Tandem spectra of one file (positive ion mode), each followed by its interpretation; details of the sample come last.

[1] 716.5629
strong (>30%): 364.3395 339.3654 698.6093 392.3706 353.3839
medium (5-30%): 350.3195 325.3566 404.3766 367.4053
Ion formula probably C40H79NO7P+. A better scan would help confirm this. Some main peaks are unassigned, so the spectrum may be mixed. Eluted at 22.6 min.

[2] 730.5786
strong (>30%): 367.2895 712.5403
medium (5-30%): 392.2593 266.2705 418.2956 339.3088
Ion formula probably C41H81NO7P+. (p = 0.80). Eluted at 23.1 min.
Fragment ions: 367.2895 C25H37NO+•

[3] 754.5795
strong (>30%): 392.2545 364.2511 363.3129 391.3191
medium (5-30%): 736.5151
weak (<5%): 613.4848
Ion formula C43H81NO7P+; adduct and structure open. A better scan would help confirm this. Eluted at 22.8 min.

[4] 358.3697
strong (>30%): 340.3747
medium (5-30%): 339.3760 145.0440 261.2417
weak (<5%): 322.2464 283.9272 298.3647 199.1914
Ion formula probably C22H48NO2+. Some main peaks are unassigned, so the spectrum may be mixed. Eluted at 23.1 min.

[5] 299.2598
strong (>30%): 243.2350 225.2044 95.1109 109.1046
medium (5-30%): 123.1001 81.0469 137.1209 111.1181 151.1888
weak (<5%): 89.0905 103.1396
Ion formula C18H35O3+; adduct and structure open. A better scan would help confirm this. Some main peaks are unassigned, so the spectrum may be mixed. Eluted at 22.9 min.

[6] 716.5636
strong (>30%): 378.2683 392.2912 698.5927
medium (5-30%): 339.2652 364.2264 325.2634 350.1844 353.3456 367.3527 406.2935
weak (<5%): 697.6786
Ion formula C40H79NO7P+; adduct and structure open. A better scan would help confirm this. Eluted at 22.8 min.

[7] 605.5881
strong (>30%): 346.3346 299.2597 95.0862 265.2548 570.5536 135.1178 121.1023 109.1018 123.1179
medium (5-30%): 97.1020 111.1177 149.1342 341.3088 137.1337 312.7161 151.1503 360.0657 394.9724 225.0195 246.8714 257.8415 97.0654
Likely inorganic or metal-containing ion. A better scan would help confirm this. (p = 0.78). Eluted at 22.8 min.

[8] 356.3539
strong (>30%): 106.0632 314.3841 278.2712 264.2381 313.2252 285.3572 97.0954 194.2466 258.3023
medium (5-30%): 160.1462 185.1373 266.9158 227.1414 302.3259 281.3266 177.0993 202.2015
Ion formula C22H46NO2+; adduct and structure open. Eluted at 22.6 min.

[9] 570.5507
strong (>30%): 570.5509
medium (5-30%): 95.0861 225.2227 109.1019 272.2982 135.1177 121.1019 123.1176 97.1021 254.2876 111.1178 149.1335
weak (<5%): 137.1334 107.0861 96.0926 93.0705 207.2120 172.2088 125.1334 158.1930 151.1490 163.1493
Ion formula probably C35H72NO4+. A better scan would help confirm this. (p = 0.60). Eluted at 22.9 min.
Fragment ions: 570.5509 precursor; 225.2227 C15H29O+; 207.2120 C15H27+; 163.1493 C12H19+; 151.1490 C11H19+; 149.1335 C11H17+; 137.1334 C10H17+; 135.1177 C10H15+; 125.1334 C9H17+; 123.1176 C9H15+; 121.1019 C9H13+; 111.1178 C8H15+; 109.1019 C8H13+; 107.0861 C8H11+; 97.1021 C7H13+; 95.0861 C7H11+; 93.0705 C7H9+

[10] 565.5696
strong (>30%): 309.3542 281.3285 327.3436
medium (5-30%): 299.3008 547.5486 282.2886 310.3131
Ion formula C36H73N2O2+; adduct and structure open. A better scan would help confirm this. Some main peaks are unassigned, so the spectrum may be mixed. Eluted at 23.1 min.

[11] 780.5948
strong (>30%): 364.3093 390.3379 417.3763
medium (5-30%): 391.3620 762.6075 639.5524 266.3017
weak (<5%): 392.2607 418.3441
Ion formula probably C45H83NO7P+. A better scan would help confirm this. Eluted at 22.7 min.

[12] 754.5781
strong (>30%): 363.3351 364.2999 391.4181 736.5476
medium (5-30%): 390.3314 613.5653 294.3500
Ion formula C43H81NO7P+; adduct and structure open. A better scan would help confirm this. Eluted at 22.6 min.

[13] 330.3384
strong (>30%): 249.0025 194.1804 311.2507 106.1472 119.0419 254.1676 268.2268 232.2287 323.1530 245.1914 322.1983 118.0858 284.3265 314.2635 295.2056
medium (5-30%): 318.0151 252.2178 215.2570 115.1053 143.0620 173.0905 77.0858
Ion formula probably C20H44NO2+. Some main peaks are unassigned, so the spectrum may be mixed. Eluted at 23.0 min.

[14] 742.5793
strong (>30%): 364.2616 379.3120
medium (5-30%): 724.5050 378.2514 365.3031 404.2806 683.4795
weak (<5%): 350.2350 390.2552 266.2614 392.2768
A weak lead: PE 37:1, C42H82NO8P, [M+H-H2O]+. (p = 0.51). Eluted at 22.8 min.
Fragment ions: 404.2806 C24H38NO4+; 364.2616 C22H36O4+•; 350.2350 C20H32NO4+

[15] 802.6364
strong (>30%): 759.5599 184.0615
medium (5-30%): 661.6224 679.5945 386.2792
Ion formula probably C45H89NO8P+. Some main peaks are unassigned, so the spectrum may be mixed. Eluted at 22.7 min.

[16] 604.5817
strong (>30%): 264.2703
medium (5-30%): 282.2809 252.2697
Ranked ion formulas (unconfirmed): C41H75NNa+ (64% of fragment height); C38H74N3O2+ (84% of fragment height). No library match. Eluted at 22.9 min.

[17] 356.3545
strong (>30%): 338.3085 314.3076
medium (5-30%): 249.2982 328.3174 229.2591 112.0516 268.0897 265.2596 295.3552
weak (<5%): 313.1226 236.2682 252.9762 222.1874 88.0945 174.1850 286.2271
Ion formula probably C22H46NO2+. Eluted at 23.0 min.

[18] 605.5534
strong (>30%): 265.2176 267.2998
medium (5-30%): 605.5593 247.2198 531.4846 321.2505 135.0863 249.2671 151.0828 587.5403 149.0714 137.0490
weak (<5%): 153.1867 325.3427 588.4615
Ion formula probably C39H73O4+. (p = 0.59). Eluted at 22.7 min.
Fragment ions: 605.5593 precursor; 265.2176 C17H29O2+

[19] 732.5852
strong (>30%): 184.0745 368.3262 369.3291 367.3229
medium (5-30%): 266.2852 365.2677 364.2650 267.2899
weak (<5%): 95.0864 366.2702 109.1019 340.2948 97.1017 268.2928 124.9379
Ion formula probably C41H81NO7P+. The selected precursor is its M+2 isotope peak. (p = 0.71). Eluted at 23.1 min.

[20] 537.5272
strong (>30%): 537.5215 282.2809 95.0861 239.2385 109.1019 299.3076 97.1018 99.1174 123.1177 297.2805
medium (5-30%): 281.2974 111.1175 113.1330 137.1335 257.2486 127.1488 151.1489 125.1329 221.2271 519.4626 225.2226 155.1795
Low-mass fragments fit 151.1489 C11H19+, 137.1335 C10H17+, 127.1488 C9H19+, 125.1329 C9H17+, 123.1177 C9H15+, 113.1330 C8H17+, 111.1175 C8H15+, 109.1019 C8H13+, 99.1174 C7H15+, 97.1018 C7H13+, 95.0861 C7H11+. Formula: undetermined. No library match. Eluted at 22.7 min.

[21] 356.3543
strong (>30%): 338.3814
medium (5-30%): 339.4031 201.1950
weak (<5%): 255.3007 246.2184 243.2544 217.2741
Ion formula probably C22H46NO2+. Some main peaks are unassigned, so the spectrum may be mixed. Eluted at 22.7 min.

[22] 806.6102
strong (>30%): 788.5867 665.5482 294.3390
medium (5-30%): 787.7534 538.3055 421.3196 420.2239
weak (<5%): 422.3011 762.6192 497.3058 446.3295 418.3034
Ion formula probably C47H85NO7P+. Some main peaks are unassigned, so the spectrum may be mixed. Eluted at 23.1 min.

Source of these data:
Organism: Homo sapiens
MS platform: LTQ Orbitrap Velos
Sample: treatment: viral protein NSP9 plasmid; strain: HEK293T; time: 48 h; material: cells
Title: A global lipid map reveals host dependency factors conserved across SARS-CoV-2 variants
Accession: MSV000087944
